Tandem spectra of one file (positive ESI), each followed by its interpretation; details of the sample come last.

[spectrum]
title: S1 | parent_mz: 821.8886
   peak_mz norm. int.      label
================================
  301.9339        9.7
  374.9820       30.5
  449.0197       20.0
  500.8781       19.5
  501.8817       11.5
  528.8732       15.1
  542.8923       12.0 C19H12Cl5O8+
  560.8995       11.0
  575.9255       11.5
  602.9155       15.9
  626.7732       14.2
  639.7612        8.9
  656.7844        9.2
  730.8237       16.4 C28H9Cl6O11+
  779.8773       13.4 C29H16Cl6NO12+
  803.8776      100.0 C31H16Cl6NO12+
  804.8819       18.8
  821.8904       98.5 C31H18Cl6NO13+ (precursor)
ID: Ion formula C31H18Cl6NO13+; adduct and structure open. This scan alone may not settle the call. Estimated probability 0.98. It comes off at 0.6 min.

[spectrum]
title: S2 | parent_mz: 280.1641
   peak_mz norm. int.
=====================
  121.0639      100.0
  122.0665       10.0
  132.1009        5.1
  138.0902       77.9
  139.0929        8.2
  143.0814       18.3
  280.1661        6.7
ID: Candidate ion formulas, none certain: C14H22N3O3+ 0.08. It comes off at 0.6 min.

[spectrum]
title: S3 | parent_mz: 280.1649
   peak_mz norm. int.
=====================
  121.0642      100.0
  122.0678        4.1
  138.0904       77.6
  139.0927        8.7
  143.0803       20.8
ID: Candidate ion formulas, none certain: C14H22N3O3+ 0.81. If right, neutral C14H21N3O3, [M+H]+. Assuming C14H22N3O3+: main product ions: 143.0803 C6H11N2O2+, 138.0904 C8H12NO+, 121.0642 C8H9O+. It comes off at 0.6 min.

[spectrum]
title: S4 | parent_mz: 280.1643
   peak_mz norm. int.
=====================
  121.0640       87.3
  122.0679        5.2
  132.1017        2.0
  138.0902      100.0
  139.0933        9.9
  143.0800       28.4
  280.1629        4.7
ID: Small ions: 143.0800 C6H11N2O2+. Candidate ion formulas, none certain: C14H22N3O3+ 0.26. It comes off at 0.6 min.

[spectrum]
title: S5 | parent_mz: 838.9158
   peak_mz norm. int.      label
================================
  287.9201       10.6
  301.9186       10.4
  321.1063       11.5 C15H17N2O6+
  398.9976       11.1
  449.0162       27.6
  500.8857       12.0
  528.8728       14.0
  542.8856       11.5
  560.8970       20.4
  575.9250       10.9
  602.9112       43.0
  652.9587       13.6 C28H18Cl5N2O6+
  656.8001       11.3 C17H7Cl6N2O13+
  657.7797       10.4
  670.7851       10.9
  803.8794       60.6 C31H16Cl6NO12+
  821.8968      100.0
  822.8868       31.4
ID: Best ion formula, uncertain: C31H21Cl6N2O13+. Another ion of the same compound would help confirm this. Estimated probability 0.88. It comes off at 0.7 min.

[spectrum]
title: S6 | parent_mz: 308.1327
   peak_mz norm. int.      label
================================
   86.0963        3.8
   97.0261        2.1
  158.0468        2.4
  165.0629      100.0
  166.0668       13.3
  170.0460        2.1
  175.0480        2.4
  226.1060        8.1 C11H16NO4+
  244.1169       17.4 C11H18NO5+
  245.1185        3.5
  262.1280       22.7 C11H20NO6+
  263.1284        4.0
  272.1118       24.5 C12H18NO6+
  273.1147        2.3
  290.1228       53.2 C12H20NO7+
  291.1246        6.1
  308.1336       40.2 C12H22NO8+ (precursor)
ID: Ion C12H22NO8+, likely [M+H]+ of C12H21NO8; structure open. This scan alone may not settle the call. Estimated probability 0.84. It comes off at 0.7 min.

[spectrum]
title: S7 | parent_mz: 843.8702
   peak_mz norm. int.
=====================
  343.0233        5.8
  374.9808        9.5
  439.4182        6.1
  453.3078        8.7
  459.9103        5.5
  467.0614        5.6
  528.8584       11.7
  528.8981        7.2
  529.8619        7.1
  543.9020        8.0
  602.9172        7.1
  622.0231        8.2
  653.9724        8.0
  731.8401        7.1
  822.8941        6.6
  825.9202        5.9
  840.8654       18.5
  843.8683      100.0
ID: Ion formula C31H17Cl6NNaO13+; adduct and structure open. Another ion of the same compound would help confirm this. Estimated probability 0.96. It comes off at 0.7 min.

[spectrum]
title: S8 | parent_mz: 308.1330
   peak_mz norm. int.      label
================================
  128.1065        7.4 C7H14NO+
  143.0318        4.0
  165.0617      100.0
  166.0668       10.8
  170.0423        4.8
  174.1087        4.8
  180.0995        3.2
  184.0597        4.2
  226.1040       13.8
  244.1179       46.2 C11H18NO5+
  245.1225        5.9
  262.1281       33.6 C11H20NO6+
  263.1300        6.1
  272.1089       35.5
  273.1122        8.3
  290.1217       83.3 C12H20NO7+
  291.1192       10.9
  308.1331       77.2 C12H22NO8+ (precursor)
ID: Ion C12H22NO8+, likely [M+H]+ of C12H21NO8; structure open. Class: Carboxylic acids and derivatives. This scan alone may not settle the call. Estimated probability 0.88. It comes off at 0.7 min.

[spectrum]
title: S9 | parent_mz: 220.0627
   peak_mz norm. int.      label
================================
   88.0368       27.9
  115.0194       17.0
  124.0103        8.3
  133.0304       10.1 C5H9O2S+
  134.0705        7.5
  142.0865        5.5 C7H12NO2+
  146.0439       18.1 C5H8NO4+
  151.9976        6.3
  173.0079        6.9
  174.0150        6.3
  174.0569       67.5 C7H12NO2S+
  175.0837        8.0
  193.0168        8.6
  203.0455        6.3
  203.0812       14.7
  204.1010        9.2
  208.9708        6.0
  220.0627      100.0 C8H14NO4S+ (precursor)
ID: Ion C8H14NO4S+, likely [M+H]+ of C8H13NO4S; structure open. Class: Carboxylic acids and derivatives. This scan alone may not settle the call. Estimated probability 0.90. It comes off at 0.7 min.
Ranked candidates for C8H13NO4S [M+H]+: 2,5,5-trimethyl-1,3-thiazolidine-2,4-dicarboxylic acid, CC1(C(=O)O)NC(C(=O)O)C(C)(C)S1, p=40% | CC1(C)SC(CC(=O)O)NC1C(=O)O, p=6% | not listed, p=54%

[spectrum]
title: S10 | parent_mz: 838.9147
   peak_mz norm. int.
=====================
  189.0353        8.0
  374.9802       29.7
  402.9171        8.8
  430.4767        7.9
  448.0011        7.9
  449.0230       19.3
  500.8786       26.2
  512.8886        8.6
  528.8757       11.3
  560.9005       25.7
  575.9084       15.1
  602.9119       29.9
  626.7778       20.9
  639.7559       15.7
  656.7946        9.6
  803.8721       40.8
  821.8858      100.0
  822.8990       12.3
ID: Precursor loses NH3 to 821.8858, H2O + NH3 to 803.8721. It comes off at 0.7 min.

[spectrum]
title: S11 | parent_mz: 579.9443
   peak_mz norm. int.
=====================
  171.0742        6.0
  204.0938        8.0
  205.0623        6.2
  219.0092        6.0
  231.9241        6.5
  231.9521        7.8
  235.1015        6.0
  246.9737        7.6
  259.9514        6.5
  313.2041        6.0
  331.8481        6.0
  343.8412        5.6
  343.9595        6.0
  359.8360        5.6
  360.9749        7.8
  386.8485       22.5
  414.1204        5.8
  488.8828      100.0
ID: Reads as inorganic or metal-containing ion. Estimated probability 0.65. It comes off at 0.7 min.

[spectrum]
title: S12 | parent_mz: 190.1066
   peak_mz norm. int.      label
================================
   83.0830        4.8
   84.0793        5.3
   85.0664       12.2
   86.0959       38.5  C5H12N+
  100.9891        5.5
  102.0911       13.5 C5H12NO+
  103.0934        6.9
  118.0879        7.8
  125.9909        4.6
  128.0496       17.1
  131.0645        4.8
  143.1185        4.6
  144.1016      100.0 C7H14NO2+
  150.0434        8.0
  170.9134        5.5
  174.0594       24.6
  179.0521        8.2
  190.1070       49.9 C8H16NO4+ (precursor)
ID: Ion formula C8H16NO4+; adduct and structure open. Class: Carboxylic acids and derivatives. This scan alone may not settle the call. Estimated probability 0.96. It comes off at 0.8 min.

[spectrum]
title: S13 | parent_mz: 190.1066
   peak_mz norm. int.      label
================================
   83.0732        3.1
   85.0637        7.2   C5H9O+
   86.0941       14.3
  102.0911       15.3 C5H12NO+
  103.0029        2.8
  128.0501        6.4
  143.9951        4.4
  144.0712        3.0
  144.1003      100.0 C7H14NO2+
  145.1041        3.5
  148.0947        5.6
  154.1199        7.3
  167.9783        3.5
  169.0628        4.2
  174.0582       19.6
  178.0769        2.8
  186.0578        2.7
  190.1064       55.4 C8H16NO4+ (precursor)
ID: Ion formula C8H16NO4+; adduct and structure open. This scan alone may not settle the call. Estimated probability 0.94. It comes off at 0.8 min.

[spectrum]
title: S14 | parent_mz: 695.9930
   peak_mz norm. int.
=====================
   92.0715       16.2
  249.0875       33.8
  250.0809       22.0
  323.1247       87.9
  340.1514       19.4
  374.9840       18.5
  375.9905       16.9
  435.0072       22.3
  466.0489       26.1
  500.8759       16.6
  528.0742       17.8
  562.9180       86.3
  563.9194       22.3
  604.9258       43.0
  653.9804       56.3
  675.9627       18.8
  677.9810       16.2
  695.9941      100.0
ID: Precursor loses H2O to 677.9810, C2H2O to 653.9804, C3H9NO2 to 604.9258. It comes off at 0.8 min.

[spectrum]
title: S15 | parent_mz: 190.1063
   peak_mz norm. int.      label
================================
   84.0791       12.2
   85.0637        3.8
   86.0970        8.8
  102.0901       13.8 C5H12NO+
  112.0717        3.9
  115.0328        3.7
  121.9649        2.7
  128.0555        5.8
  130.0829        3.1
  144.1010      100.0 C7H14NO2+
  145.1032        6.1
  147.1091        4.0
  148.0953       11.2 C6H14NO3+
  149.0931        3.3
  158.0451        3.5
  172.0894        3.1
  174.0588        5.2
  190.1078       74.6 C8H16NO4+ (precursor)
ID: Best ion formula, uncertain: C8H16NO4+. This scan alone may not settle the call. Estimated probability 0.79. It comes off at 0.9 min.

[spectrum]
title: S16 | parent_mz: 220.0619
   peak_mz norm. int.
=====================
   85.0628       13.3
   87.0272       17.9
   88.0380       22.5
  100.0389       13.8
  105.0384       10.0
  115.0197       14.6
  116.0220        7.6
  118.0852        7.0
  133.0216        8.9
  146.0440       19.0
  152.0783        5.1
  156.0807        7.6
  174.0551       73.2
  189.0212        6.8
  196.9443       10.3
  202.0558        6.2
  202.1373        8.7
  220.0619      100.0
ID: Precursor loses CH2O2 to 174.0551. Small ions: 156.0807 C11H10N+, 118.0852 C5H12NO2+, 100.0389 C4H6NO2+, 88.0380 C3H6NO2+. It comes off at 0.9 min.

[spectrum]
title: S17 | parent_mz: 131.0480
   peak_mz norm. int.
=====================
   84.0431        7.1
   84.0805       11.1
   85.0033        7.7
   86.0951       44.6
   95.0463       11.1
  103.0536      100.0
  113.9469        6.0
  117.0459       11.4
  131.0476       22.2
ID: Precursor loses CO to 103.0536. Small ions: 103.0536 C8H7+, 84.0805 C5H10N+. It comes off at 0.9 min.

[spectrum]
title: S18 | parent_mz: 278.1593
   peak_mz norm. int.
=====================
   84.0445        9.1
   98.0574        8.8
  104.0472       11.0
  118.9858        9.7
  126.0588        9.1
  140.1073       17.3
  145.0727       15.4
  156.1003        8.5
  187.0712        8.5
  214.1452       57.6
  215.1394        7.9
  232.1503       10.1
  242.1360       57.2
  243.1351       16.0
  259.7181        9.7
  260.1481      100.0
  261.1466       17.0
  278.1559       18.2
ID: Precursor loses H2O to 260.1481, 2 H2O to 242.1360. Small ions: 84.0445 C4H6NO+. It comes off at 0.9 min.

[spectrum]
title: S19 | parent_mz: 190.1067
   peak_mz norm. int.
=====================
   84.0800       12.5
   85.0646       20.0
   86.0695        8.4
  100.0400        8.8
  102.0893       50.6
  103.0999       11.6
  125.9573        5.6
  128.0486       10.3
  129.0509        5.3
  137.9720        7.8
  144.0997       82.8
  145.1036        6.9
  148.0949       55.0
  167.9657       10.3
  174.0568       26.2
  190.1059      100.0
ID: Ion formula C8H16NO4+; adduct and structure open. This scan alone may not settle the call. It comes off at 1.0 min.

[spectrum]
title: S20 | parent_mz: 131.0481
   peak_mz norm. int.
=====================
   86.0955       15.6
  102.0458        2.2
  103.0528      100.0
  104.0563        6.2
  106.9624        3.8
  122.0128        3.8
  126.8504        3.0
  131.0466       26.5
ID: Precursor loses CO to 103.0528. It comes off at 1.0 min.

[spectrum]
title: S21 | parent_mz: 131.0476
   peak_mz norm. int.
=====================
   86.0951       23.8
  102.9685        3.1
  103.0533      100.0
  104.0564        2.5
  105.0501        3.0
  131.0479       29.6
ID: Precursor loses CO to 103.0533. Small ions: 103.0533 C8H7+. It comes off at 1.0 min.

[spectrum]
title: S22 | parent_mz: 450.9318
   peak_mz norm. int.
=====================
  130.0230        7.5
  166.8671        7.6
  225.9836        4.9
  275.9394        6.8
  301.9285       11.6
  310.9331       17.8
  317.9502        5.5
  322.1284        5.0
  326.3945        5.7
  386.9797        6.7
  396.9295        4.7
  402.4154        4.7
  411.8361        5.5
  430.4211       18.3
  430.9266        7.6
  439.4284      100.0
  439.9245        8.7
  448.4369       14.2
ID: Reads as inorganic or metal-containing ion. Estimated probability 0.65. It comes off at 1.1 min.

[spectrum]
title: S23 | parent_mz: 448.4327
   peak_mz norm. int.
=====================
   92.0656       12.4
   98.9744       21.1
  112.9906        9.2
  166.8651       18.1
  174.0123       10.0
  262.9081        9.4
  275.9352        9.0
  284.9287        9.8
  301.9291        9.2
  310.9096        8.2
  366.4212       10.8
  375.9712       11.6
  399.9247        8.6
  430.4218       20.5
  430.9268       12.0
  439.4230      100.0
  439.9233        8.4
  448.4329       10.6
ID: Precursor loses H2O to 430.4218. It comes off at 1.1 min.

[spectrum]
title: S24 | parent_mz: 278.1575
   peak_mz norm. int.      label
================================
  128.1038        5.8
  129.0534        6.1  C6H9O3+
  140.1072        6.5 C8H14NO+
  144.1028        4.3
  145.0723       18.1
  156.0970        3.1
  168.0683        3.8
  176.0779        3.4
  193.0981        4.3
  214.0927        3.5
  214.1439       27.7 C11H20NO3+
  215.1520        5.0
  232.1528        7.2 C11H22NO4+
  242.1361       21.7 C12H20NO4+
  259.9667        3.9
  260.1479      100.0 C12H22NO5+
  261.1511       10.0
  278.1599       20.7 C12H24NO6+ (precursor)
ID: Best ion formula, uncertain: C12H24NO6+. Estimated probability 0.60. It comes off at 1.2 min.
Ranked candidates for C12H23NO6 [M+H]+: CC(C)CC(NC(C=O)C(O)C(O)C(C)O)C(=O)O (in silico), p=14% | not listed, p=86%

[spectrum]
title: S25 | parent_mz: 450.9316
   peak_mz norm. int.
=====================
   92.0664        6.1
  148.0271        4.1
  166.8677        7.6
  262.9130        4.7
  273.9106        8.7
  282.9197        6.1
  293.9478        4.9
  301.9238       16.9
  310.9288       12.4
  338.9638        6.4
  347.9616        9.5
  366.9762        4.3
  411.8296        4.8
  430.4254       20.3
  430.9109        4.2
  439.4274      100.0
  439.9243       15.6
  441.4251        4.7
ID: Reads as inorganic or metal-containing ion. Estimated probability 0.65. It comes off at 1.2 min.

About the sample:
Source: Homo sapiens
Instrument: maXis impact HD
Sample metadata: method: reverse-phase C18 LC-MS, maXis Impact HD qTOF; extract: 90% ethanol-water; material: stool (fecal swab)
Project: American Gut Phase 1 - Metabolomics
Accession: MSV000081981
